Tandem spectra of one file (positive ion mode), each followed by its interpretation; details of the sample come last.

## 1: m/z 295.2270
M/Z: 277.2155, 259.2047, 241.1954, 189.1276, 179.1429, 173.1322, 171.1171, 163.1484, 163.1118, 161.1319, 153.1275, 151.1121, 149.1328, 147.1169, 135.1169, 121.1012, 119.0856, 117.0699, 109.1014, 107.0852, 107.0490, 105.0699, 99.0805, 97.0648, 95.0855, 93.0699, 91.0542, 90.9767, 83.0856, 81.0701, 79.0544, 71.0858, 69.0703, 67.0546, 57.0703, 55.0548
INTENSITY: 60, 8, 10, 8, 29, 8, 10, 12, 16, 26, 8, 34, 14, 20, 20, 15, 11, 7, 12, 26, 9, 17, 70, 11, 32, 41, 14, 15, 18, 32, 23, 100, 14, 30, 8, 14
annotation: C18H29O2+, -, C18H25+, -, C12H19O+, -, -, C12H19+, C11H15O+, C12H17+, C10H17O+, C10H15O+, C11H17+, C11H15+, C10H15+, C9H13+, C9H11+, C9H9+, C8H13+, C8H11+, C7H7O+, C8H9+, C6H11O+, C6H9O+, C7H11+, C7H9+, C7H7+, -, C6H11+, C6H9+, C6H7+, C5H11+, C5H9+, C5H7+, C4H9+, C4H7+
Which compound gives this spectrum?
Tentatively the lipid FA 18:3;O (C18H30O3, [M+H]+). Elutes at 12.8 min.

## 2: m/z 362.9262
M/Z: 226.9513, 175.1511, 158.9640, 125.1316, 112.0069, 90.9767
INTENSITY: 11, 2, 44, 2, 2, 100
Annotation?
Reads as salt cluster ion (C5H5O10Na6+). Elutes at 18.6 min.

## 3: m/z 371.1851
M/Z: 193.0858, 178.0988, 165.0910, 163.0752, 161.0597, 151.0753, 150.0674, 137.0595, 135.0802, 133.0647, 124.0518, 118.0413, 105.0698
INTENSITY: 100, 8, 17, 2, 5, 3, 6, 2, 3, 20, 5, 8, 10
annotation: C11H13O3+, -, C10H13O2+, -, C10H9O2+, -, -, -, -, C9H9O+, -, -, C8H9+
Best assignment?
[M+H-H2O]+ of C22H28O6; a weak lead is C=CCc1cc(OC)c(OC(C)C(O)c2ccc(OC)c(OC)c2)c(OC)c1 or something close to it. Elutes at 11.5 min.
Chance of each structure for C22H28O6 [M+H-H2O]+: C=CCc1cc(OC)c(OC(C)C(O)c2ccc(OC)c(OC)c2)c(OC)c1 0.34 | C=CCc1cc(OC)c(OC(C)C(OC)c2ccc(O)c(OC)c2)c(OC)c1 0.11 | something else 0.55

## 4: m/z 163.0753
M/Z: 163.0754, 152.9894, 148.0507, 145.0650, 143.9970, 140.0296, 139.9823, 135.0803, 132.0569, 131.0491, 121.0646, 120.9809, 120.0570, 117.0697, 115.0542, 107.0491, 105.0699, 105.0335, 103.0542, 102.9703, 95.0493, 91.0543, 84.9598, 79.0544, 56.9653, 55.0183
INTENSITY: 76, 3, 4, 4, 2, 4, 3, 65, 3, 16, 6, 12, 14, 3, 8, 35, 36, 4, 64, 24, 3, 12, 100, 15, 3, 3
annotation: C10H11O2+ (precursor), -, -, -, -, -, -, C9H11O+, -, C9H7O+, C8H9O+, -, C8H8O+•, -, C9H7+, C7H7O+, C8H9+, -, C8H7+, -, -, C7H7+, -, C6H7+, -, -
What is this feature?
The ion is C10H11O2+. Elutes at 11.5 min.

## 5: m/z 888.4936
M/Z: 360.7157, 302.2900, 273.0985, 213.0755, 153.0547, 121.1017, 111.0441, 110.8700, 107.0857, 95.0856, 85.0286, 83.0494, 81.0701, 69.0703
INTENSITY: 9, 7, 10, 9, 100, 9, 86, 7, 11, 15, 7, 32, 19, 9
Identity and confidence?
By mass alone: 153.0547 C8H9O3+, 121.1017 C9H13+, 111.0441 C6H7O2+, 107.0857 C8H11+, 95.0856 C7H11+, 85.0286 C4H5O2+, 83.0494 C5H7O+, 81.0701 C6H9+, 69.0703 C5H9+. Formula: undetermined. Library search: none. Elutes at 15.0 min.

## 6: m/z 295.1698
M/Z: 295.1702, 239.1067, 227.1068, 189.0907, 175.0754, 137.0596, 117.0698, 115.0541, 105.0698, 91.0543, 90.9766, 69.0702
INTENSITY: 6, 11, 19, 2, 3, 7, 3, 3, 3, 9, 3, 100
annotation: C20H23O2+ (precursor), C16H15O2+, C15H15O2+, -, -, C8H9O2+, -, -, -, C7H7+, -, C5H9+
What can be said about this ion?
[M+H]+ of C20H22O2; a weak lead is Longistylin C, COc1cc(O)cc(C=Cc2ccccc2)c1CC=C(C)C or something close to it. Elutes at 13.5 min.
Chance of each structure for C20H22O2 [M+H]+: Longistylin C, COc1cc(O)cc(C=Cc2ccccc2)c1CC=C(C)C 0.26 | 5-methoxy-2-(3-methylbut-2-enyl)-3-(2-phenylethenyl)phenol, COc1cc(O)c(CC=C(C)C)c(C=Cc2ccccc2)c1 (in silico) 0.04 | something else 0.70

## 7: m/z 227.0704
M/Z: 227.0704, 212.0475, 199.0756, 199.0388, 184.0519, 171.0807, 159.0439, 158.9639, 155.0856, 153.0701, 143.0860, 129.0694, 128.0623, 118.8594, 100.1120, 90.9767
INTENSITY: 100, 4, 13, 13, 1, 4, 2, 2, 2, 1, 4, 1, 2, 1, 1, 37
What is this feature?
The ion is C14H11O3+. Elutes at 12.8 min.

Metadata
MS platform: Q Exactive
Preparation in this study: Natural product library plates analysed by LC-MS/MS, Q Exactive, positive ionisation mode.
Material: natural product library plate
Method: Q Exactive, positive mode
Project: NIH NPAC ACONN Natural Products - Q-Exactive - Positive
